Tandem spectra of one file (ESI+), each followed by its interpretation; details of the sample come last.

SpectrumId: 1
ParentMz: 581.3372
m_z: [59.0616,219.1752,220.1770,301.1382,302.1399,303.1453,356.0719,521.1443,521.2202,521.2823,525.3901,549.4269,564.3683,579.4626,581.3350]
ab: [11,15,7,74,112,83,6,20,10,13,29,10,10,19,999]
label: [null,null,null,"C17H26KS+","C14H24NO4S+","C15H24KN2O2+",null,null,null,"C26H46KN2O4S+ (C3H8O lost)",null,null,null,null,"C29H54KN2O5S+ precursor"]
Call: C29H54KN2O5S+; most likely C29H54N2O5S as [M+K]+. No structure assigned. This ion alone may not settle the call. Eluted at 196 s.

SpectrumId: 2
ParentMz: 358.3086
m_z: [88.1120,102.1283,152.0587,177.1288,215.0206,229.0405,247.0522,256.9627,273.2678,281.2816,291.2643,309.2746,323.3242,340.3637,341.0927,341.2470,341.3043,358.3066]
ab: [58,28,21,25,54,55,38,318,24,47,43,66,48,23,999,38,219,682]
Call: Ion formula C22H41NNaO+; adduct and structure open. This ion alone may not settle the call. Eluted at 232 s.

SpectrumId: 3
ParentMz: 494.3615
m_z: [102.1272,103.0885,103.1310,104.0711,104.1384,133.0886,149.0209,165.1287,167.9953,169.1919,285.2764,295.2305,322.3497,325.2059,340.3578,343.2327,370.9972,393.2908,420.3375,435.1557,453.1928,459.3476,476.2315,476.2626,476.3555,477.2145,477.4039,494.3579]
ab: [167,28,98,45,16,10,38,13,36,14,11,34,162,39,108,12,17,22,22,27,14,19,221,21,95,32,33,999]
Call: Best ion formula, uncertain: C25H53NO6P+. A better scan would help confirm this. Eluted at 233 s.

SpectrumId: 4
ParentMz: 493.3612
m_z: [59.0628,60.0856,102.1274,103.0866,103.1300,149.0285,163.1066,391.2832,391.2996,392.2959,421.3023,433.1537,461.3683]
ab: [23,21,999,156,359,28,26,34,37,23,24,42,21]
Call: By mass alone: 103.0866 C4H11N2O+, 102.1274 C6H16N+. Eluted at 241 s.

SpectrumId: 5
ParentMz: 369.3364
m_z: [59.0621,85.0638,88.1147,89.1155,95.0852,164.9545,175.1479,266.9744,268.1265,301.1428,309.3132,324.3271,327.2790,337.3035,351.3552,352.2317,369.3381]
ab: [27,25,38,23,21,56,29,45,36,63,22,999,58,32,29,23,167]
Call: Best ion formula, uncertain: C23H45O3+. This ion alone may not settle the call. Eluted at 243 s.

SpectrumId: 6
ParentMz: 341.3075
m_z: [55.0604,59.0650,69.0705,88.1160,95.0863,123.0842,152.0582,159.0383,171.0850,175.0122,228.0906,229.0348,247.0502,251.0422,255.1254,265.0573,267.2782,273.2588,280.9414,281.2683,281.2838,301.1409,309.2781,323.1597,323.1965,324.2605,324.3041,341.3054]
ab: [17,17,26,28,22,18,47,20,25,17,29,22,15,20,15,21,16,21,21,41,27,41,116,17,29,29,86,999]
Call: By mass alone: 69.0705 C5H9+. Eluted at 245 s.

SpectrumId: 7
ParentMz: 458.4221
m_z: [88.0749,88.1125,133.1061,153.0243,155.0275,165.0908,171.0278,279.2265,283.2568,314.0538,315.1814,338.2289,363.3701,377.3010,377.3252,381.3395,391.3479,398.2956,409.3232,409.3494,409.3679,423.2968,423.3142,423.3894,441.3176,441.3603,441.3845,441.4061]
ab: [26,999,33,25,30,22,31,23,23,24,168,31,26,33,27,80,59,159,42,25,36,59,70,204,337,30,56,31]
label: [null,"C5H14N+",null,null,null,null,null,null,null,null,null,null,null,null,null,null,null,null,null,null,null,null,null,null,null,null,null,null]
Call: Best ion formula, uncertain: C27H56NO4+. A better scan would help confirm this. Eluted at 246 s.
Candidates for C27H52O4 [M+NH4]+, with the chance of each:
- heptacosanedioic acid, O=C(O)CCCCCCCCCCCCCCCCCCCCCCCCCC(=O)O, p=0.25
- 2-tridecanoyloxytetradecanoic acid, CCCCCCCCCCCCC(=O)OC(CCCCCCCCCCCC)C(=O)O, p=0.03
- something else, p=0.72

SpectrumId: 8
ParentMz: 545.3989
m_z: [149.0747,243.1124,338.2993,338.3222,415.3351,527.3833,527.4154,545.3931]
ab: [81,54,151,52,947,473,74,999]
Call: Formula candidates: C29H57N2O5S+, score 0.12. Eluted at 246 s.

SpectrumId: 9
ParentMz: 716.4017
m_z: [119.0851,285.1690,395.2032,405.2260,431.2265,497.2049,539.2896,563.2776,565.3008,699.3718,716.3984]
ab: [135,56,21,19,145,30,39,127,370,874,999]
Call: Formula candidates: C43H53F3N3O3+, score 0.09. Neutral losses: NH3 to 699.3718. By mass alone: 119.0851 C9H11+. Eluted at 249 s.

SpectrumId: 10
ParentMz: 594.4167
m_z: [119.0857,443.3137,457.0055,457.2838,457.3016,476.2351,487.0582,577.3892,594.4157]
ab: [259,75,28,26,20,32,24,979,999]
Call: Neutral losses: NH3 to 577.3892. By mass alone: 119.0857 C9H11+. Eluted at 261 s.

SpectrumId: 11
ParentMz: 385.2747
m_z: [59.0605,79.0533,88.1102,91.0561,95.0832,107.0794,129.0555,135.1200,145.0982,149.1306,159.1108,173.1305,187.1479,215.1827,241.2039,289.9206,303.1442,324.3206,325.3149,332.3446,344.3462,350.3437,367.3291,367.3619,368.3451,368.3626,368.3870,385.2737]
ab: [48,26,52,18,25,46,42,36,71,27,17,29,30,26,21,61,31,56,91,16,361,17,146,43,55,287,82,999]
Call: By mass alone: 79.0533 C6H7+, 59.0605 C2H7N2+. Eluted at 271 s.

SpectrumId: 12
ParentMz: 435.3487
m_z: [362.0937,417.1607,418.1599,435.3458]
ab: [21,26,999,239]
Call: Best ion formula, uncertain: C27H47O4+. A better scan would help confirm this. Some main peaks are unassigned, so the spectrum may be mixed. Eluted at 271 s.

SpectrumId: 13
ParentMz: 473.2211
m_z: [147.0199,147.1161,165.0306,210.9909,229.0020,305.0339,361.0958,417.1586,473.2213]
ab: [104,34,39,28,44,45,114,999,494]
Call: Formula candidates: C23H39O6P2+, score 0.39. Neutral losses: C4H8 to 417.1586. Eluted at 272 s.

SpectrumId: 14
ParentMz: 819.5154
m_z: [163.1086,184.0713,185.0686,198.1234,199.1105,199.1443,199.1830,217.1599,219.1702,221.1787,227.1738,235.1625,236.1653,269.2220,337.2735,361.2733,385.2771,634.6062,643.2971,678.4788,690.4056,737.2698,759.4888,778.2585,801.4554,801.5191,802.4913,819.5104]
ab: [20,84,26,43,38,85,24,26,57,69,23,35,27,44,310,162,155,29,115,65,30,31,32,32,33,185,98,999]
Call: Ion formula C46H76O10P+; adduct and structure open. A better scan would help confirm this. Eluted at 280 s.

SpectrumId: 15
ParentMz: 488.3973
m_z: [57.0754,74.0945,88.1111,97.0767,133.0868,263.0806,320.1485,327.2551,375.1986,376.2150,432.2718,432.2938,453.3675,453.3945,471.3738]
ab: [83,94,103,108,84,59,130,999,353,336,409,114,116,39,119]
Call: Ion formula C27H54NO6+; adduct and structure open. Eluted at 297 s.

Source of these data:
This injection: run type: pooled QC; method: positive mode
Project: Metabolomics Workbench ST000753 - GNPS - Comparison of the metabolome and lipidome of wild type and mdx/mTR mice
